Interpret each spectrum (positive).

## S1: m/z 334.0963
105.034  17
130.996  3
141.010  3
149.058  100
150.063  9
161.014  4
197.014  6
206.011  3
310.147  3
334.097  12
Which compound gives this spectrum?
No confident formula. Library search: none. RT 2.4 min.

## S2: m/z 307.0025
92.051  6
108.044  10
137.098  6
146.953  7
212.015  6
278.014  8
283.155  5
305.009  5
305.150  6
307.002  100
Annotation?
Composition C10H9ClN4NaO2S+; not identified further. Another ion of the same compound would help confirm this. RT 2.5 min.

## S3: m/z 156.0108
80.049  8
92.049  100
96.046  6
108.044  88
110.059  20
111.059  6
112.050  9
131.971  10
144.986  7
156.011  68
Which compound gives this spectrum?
Likely Sulfanilic acid, Nc1ccc(S(=O)(=O)O)cc1 (C6H7NO3S, [M+H-H2O]+). (p = 0.84). RT 2.6 min.
Peak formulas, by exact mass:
  156.011 precursor
  108.044 C6H6NO+ (OS lost)
  92.049 C6H6N+ (O2S lost)
  80.049 C5H6N+ (CO2S lost)
Structure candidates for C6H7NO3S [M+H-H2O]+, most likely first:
  Sulfanilic acid, Nc1ccc(S(=O)(=O)O)cc1 84%
  none of these 16%

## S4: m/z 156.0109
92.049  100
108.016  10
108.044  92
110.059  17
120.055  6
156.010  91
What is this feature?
Likely Sulfanilic acid, Nc1ccc(S(=O)(=O)O)cc1 (C6H7NO3S, [M+H-H2O]+). (p = 0.86). RT 2.6 min.
Peak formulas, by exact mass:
  156.010 precursor
  108.044 C6H6NO+ (OS lost)
  92.049 C6H6N+ (O2S lost)
Structure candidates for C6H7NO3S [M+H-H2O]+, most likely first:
  Sulfanilic acid, Nc1ccc(S(=O)(=O)O)cc1 86%
  none of these 14%

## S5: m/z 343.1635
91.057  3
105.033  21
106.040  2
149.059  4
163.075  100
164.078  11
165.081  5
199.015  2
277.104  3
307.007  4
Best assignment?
Tentative composition C17H24N2NaO4+. Another ion of the same compound would help confirm this. (p = 0.70). RT 3.0 min.
Peak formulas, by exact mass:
  163.075 C10H11O2+ (C7H13N2NaO2 lost)
  149.059 C9H9O2+ (C8H15N2NaO2 lost)
  105.033 C7H5O+

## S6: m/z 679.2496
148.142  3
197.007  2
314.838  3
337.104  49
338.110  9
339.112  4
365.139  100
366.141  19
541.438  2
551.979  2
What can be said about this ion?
Tentative composition C38H40NaO10+. Another ion of the same compound would help confirm this. (p = 0.82). RT 3.0 min.
Peak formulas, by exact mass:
  365.139 C22H21O5+
  337.104 C18H18NaO5+

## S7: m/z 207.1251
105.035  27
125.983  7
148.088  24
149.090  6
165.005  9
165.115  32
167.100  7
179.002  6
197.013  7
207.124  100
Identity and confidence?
Tentative composition C10H15N4O+. This scan alone may not settle the call. RT 3.0 min.

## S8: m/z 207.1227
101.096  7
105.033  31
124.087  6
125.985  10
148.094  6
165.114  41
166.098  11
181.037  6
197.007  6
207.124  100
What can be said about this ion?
Likely formula C10H14N4O ([M+H]+, ion C10H15N4O+). This scan alone may not settle the call. (p = 0.80). RT 3.1 min.
Peak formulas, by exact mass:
  207.124 precursor
  166.098 C8H12N3O+ (C2H3N lost)
  165.114 C8H13N4+ (C2H2O lost)
  124.087 C6H10N3+ (C4H5NO lost)
  105.033 C7H5O+ (C3H10N4 lost)
  101.096 C6H13O+ (C4H2N4 lost)

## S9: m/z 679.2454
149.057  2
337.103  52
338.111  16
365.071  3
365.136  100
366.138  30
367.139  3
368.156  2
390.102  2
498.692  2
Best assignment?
Tentative composition C35H35N8O5S+. This scan alone may not settle the call. (p = 0.68). RT 3.1 min.
Structure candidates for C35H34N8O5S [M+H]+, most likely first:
  [C-]#[N+]C(=Cc1cc2c(s1)-c1ccc(N(C)CCOC(=O)NCc3ccc(COc4nc(N)nc5nc[nH]c45)cc3)cc1C2(C)C)C(=O)OC 13%
  COC(=O)C(C#N)=Cc1cc2c(s1)-c1ccc(N(C)CCOC(=O)NCc3ccc(COc4nc(N)nc5nc[nH]c45)cc3)cc1C2(C)C 7%
  none of these 80%

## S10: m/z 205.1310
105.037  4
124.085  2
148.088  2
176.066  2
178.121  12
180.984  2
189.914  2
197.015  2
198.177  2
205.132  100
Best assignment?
Composition C10H18N2NaO+; not identified further. This scan alone may not settle the call. RT 3.1 min.

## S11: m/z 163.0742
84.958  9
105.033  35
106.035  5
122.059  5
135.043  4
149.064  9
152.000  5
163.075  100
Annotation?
Tentative composition C10H11O2+. This scan alone may not settle the call. RT 3.2 min.

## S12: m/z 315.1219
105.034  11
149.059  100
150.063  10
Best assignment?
Tentatively Diethylene glycol dibenzoate, O=C(OCCOCCOC(=O)c1ccccc1)c1ccccc1 (C18H18O5, [M+H]+). (p = 0.62). RT 3.2 min.
Peak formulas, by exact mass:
  149.059 C9H9O2+ (C9H10O3 lost)
  105.034 C7H5O+
Structure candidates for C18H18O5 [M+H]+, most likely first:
  Diethylene glycol dibenzoate, O=C(OCCOCCOC(=O)c1ccccc1)c1ccccc1 62%
  none of these 38%

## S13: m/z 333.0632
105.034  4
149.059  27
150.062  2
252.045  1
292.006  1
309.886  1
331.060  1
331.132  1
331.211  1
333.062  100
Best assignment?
Likely Sulfadimethoxine, COc1cc(NS(=O)(=O)c2ccc(N)cc2)nc(OC)n1 (C12H14N4O4S, [M+Na]+). Class: Benzene and substituted derivatives. Another ion of the same compound would help confirm this. (p = 0.74). RT 3.3 min.
Peak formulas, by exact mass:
  333.062 precursor
  149.059 C9H9O2+ (C3H5N4NaO2S lost)
  105.034 C7H5O+

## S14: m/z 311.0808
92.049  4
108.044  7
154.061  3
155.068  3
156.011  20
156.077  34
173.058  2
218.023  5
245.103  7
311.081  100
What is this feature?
Likely Sulfadimethoxine, COc1cc(NS(=O)(=O)c2ccc(N)cc2)nc(OC)n1 (C12H14N4O4S, [M+H]+). Class: Benzene and substituted derivatives. (p = 0.79). RT 3.3 min.
Peak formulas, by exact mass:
  311.081 precursor
  245.103 C12H13N4O2+ (H2O2S lost)
  218.023 C6H8N3O4S+ (C6H7N lost)
  156.077 C6H10N3O2+ (C6H5NO2S lost)
  156.011 C6H6NO2S+ (C6H9N3O2 lost)
  154.061 C6H8N3O2+ (C6H7NO2S lost)
  108.044 C6H6NO+
  92.049 C6H6N+
Structure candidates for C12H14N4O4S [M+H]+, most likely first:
  Sulfadimethoxine, COc1cc(NS(=O)(=O)c2ccc(N)cc2)nc(OC)n1 79%
  sulphamoprine, COc1cc(OC)nc(NS(=O)(=O)c2ccc(N)cc2)n1 9%
  Sulfadoxine, COc1ncnc(NS(=O)(=O)c2ccc(N)cc2)c1OC 5%
  none of these 7%

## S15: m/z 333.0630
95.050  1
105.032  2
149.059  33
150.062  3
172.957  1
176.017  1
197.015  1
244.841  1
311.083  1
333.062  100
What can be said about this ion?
Likely Sulfadimethoxine, COc1cc(NS(=O)(=O)c2ccc(N)cc2)nc(OC)n1 (C12H14N4O4S, [M+Na]+). Another ion of the same compound would help confirm this. (p = 0.74). RT 3.3 min.
Peak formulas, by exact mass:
  333.062 precursor
  149.059 C9H9O2+ (C3H5N4NaO2S lost)

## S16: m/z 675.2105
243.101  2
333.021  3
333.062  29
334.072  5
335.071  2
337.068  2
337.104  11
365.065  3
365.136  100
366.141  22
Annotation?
No confident formula. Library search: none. RT 3.3 min.

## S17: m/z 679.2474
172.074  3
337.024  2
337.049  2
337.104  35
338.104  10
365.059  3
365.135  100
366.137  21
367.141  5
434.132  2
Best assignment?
Tentative composition C35H35N8O5S+. This scan alone may not settle the call. (p = 0.66). RT 3.3 min.
Structure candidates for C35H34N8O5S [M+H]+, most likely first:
  [C-]#[N+]C(=Cc1cc2c(s1)-c1ccc(N(C)CCOC(=O)NCc3ccc(COc4nc(N)nc5nc[nH]c45)cc3)cc1C2(C)C)C(=O)OC 22%
  COC(=O)C(C#N)=Cc1cc2c(s1)-c1ccc(N(C)CCOC(=O)NCc3ccc(COc4nc(N)nc5nc[nH]c45)cc3)cc1C2(C)C 10%
  none of these 68%

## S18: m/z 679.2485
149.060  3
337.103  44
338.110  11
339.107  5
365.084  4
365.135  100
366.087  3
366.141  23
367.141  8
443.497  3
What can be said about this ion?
Tentative composition C35H35N8O5S+. This scan alone may not settle the call. (p = 0.65). RT 3.4 min.
Structure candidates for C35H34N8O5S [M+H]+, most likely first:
  [C-]#[N+]C(=Cc1cc2c(s1)-c1ccc(N(C)CCOC(=O)NCc3ccc(COc4nc(N)nc5nc[nH]c45)cc3)cc1C2(C)C)C(=O)OC 22%
  COC(=O)C(C#N)=Cc1cc2c(s1)-c1ccc(N(C)CCOC(=O)NCc3ccc(COc4nc(N)nc5nc[nH]c45)cc3)cc1C2(C)C 10%
  none of these 68%

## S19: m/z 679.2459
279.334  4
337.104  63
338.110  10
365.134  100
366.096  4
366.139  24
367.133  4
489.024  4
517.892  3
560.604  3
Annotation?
Tentative composition C35H35N8O5S+. This scan alone may not settle the call. (p = 0.72). RT 3.4 min.
Structure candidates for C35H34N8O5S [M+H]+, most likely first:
  [C-]#[N+]C(=Cc1cc2c(s1)-c1ccc(N(C)CCOC(=O)NCc3ccc(COc4nc(N)nc5nc[nH]c45)cc3)cc1C2(C)C)C(=O)OC 22%
  COC(=O)C(C#N)=Cc1cc2c(s1)-c1ccc(N(C)CCOC(=O)NCc3ccc(COc4nc(N)nc5nc[nH]c45)cc3)cc1C2(C)C 10%
  none of these 68%

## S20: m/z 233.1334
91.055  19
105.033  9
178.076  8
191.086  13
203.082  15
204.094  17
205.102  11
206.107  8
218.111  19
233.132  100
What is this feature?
Composition C18H17+; not identified further. This scan alone may not settle the call. RT 3.9 min.

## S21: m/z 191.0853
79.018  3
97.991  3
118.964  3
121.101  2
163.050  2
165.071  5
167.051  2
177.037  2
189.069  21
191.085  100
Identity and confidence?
Tentative composition C15H11+. Possibly formed in the source. RT 3.9 min.

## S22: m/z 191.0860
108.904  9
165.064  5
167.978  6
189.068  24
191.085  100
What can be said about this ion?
Tentative composition C15H11+. Possibly formed in the source. RT 3.9 min.

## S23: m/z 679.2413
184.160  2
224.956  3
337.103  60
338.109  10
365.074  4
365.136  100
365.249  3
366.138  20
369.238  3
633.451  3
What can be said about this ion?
Tentative composition C35H35N8O5S+. This scan alone may not settle the call. (p = 0.69). RT 4.2 min.
Structure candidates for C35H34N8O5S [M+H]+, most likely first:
  [C-]#[N+]C(=Cc1cc2c(s1)-c1ccc(N(C)CCOC(=O)NCc3ccc(COc4nc(N)nc5nc[nH]c45)cc3)cc1C2(C)C)C(=O)OC 13%
  COC(=O)C(C#N)=Cc1cc2c(s1)-c1ccc(N(C)CCOC(=O)NCc3ccc(COc4nc(N)nc5nc[nH]c45)cc3)cc1C2(C)C 6%
  none of these 81%

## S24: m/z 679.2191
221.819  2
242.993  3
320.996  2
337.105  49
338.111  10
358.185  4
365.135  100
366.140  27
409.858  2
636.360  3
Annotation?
Candidate ion formulas, none certain: C27H39N2O18+ (74% of fragment height). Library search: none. RT 4.2 min.

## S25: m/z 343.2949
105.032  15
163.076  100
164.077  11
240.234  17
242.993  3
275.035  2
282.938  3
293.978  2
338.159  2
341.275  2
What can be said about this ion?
Tentative composition C19H39N2O3+. This scan alone may not settle the call. (p = 0.87). RT 4.5 min.
Peak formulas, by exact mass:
  163.076 C10H11O2+ (C9H28N2O lost)

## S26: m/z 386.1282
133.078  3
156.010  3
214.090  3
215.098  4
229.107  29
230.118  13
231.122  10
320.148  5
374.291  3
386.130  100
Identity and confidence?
Likely formula C18H19N5O3S ([M+H]+, ion C18H20N5O3S+). (p = 0.82). RT 4.7 min.
Peak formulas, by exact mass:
  386.130 precursor
  230.118 C14H16NO2+ (C4H4N4OS lost)
  229.107 C12H13N4O+ (C6H7NO2S lost)
  214.090 C10H16NO2S+ (C8H4N4O lost)
  156.010 C4H4N4OS+•
  133.078 C5H13N2S+
Structure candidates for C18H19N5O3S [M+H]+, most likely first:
  COc1ccc(C)c(Nc2nccnc2NS(=O)(=O)c2cccc(N)c2)c1 34%
  Nc1ccc(S(=O)(=O)Nc2nc3ccccc3nc2N2CCOCC2)cc1 6%
  none of these 60%

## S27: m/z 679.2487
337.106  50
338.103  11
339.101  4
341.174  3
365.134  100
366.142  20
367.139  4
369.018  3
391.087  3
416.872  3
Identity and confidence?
Tentative composition C35H35N8O5S+. This scan alone may not settle the call. (p = 0.60). RT 4.7 min.
Structure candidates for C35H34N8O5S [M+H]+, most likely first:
  [C-]#[N+]C(=Cc1cc2c(s1)-c1ccc(N(C)CCOC(=O)NCc3ccc(COc4nc(N)nc5nc[nH]c45)cc3)cc1C2(C)C)C(=O)OC 14%
  COC(=O)C(C#N)=Cc1cc2c(s1)-c1ccc(N(C)CCOC(=O)NCc3ccc(COc4nc(N)nc5nc[nH]c45)cc3)cc1C2(C)C 7%
  none of these 79%

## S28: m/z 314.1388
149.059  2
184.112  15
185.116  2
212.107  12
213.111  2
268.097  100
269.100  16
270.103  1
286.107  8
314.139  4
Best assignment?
Likely Coumarin 314, CCOC(=O)c1cc2cc3c4c(c2oc1=O)CCCN4CCC3 (C18H19NO4, [M+H]+). (p = 0.89). RT 4.8 min.
Peak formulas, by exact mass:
  314.139 precursor
  286.107 C16H16NO4+ (C2H4 lost)
  268.097 C16H14NO3+ (C2H6O lost)
  212.107 C14H14NO+ (C4H6O3 lost)
  184.112 C13H14N+ (C5H6O4 lost)
Structure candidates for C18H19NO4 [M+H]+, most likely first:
  Coumarin 314, CCOC(=O)c1cc2cc3c4c(c2oc1=O)CCCN4CCC3 89%
  none of these 11%

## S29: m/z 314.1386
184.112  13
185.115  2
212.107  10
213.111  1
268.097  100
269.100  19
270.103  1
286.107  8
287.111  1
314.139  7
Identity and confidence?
Likely Coumarin 314, CCOC(=O)c1cc2cc3c4c(c2oc1=O)CCCN4CCC3 (C18H19NO4, [M+H]+). (p = 0.89). RT 4.8 min.
Peak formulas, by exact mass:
  314.139 precursor
  286.107 C16H16NO4+ (C2H4 lost)
  268.097 C16H14NO3+ (C2H6O lost)
  212.107 C14H14NO+ (C4H6O3 lost)
  184.112 C13H14N+ (C5H6O4 lost)
Structure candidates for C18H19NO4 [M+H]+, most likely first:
  Coumarin 314, CCOC(=O)c1cc2cc3c4c(c2oc1=O)CCCN4CCC3 89%
  none of these 11%

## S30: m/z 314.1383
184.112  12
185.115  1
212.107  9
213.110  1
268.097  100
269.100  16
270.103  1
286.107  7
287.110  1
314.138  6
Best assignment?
Likely Coumarin 314, CCOC(=O)c1cc2cc3c4c(c2oc1=O)CCCN4CCC3 (C18H19NO4, [M+H]+). (p = 0.90). RT 4.9 min.
Peak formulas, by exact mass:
  314.138 precursor
  286.107 C16H16NO4+ (C2H4 lost)
  268.097 C16H14NO3+ (C2H6O lost)
  212.107 C14H14NO+ (C4H6O3 lost)
  184.112 C13H14N+ (C5H6O4 lost)
Structure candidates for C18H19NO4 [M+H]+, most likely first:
  Coumarin 314, CCOC(=O)c1cc2cc3c4c(c2oc1=O)CCCN4CCC3 90%
  none of these 10%

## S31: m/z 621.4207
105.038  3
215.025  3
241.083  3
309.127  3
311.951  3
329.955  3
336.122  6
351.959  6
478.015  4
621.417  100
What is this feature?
Tentative composition C30H62NaO11+. Another ion of the same compound would help confirm this. RT 4.9 min.

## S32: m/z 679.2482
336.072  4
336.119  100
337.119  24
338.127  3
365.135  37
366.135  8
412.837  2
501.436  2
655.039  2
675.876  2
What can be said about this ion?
Tentative composition C35H35N8O5S+. This scan alone may not settle the call. (p = 0.58). RT 4.9 min.
Peak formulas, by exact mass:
  336.119 C16H14N7O2+
  336.072 C16H10N5O4+
Structure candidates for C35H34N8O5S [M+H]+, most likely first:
  [C-]#[N+]C(=Cc1cc2c(s1)-c1ccc(N(C)CCOC(=O)NCc3ccc(COc4nc(N)nc5nc[nH]c45)cc3)cc1C2(C)C)C(=O)OC 14%
  COC(=O)C(C#N)=Cc1cc2c(s1)-c1ccc(N(C)CCOC(=O)NCc3ccc(COc4nc(N)nc5nc[nH]c45)cc3)cc1C2(C)C 7%
  none of these 79%

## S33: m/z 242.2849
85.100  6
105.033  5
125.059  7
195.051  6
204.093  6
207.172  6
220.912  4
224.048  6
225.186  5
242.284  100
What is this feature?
Tentative composition C16H36N+. RT 5.0 min.

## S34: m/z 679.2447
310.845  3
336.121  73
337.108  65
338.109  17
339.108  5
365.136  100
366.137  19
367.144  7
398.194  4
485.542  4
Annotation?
Tentative composition C35H35N8O5S+. This scan alone may not settle the call. (p = 0.67). RT 5.0 min.
Peak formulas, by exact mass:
  339.108 C17H15N4O4+
Structure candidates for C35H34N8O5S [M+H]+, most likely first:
  [C-]#[N+]C(=Cc1cc2c(s1)-c1ccc(N(C)CCOC(=O)NCc3ccc(COc4nc(N)nc5nc[nH]c45)cc3)cc1C2(C)C)C(=O)OC 16%
  COC(=O)C(C#N)=Cc1cc2c(s1)-c1ccc(N(C)CCOC(=O)NCc3ccc(COc4nc(N)nc5nc[nH]c45)cc3)cc1C2(C)C 8%
  none of these 76%

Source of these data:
Mass spectrometer: maXis
Run details: run type: pooled QC
Study: Danone fermentation study
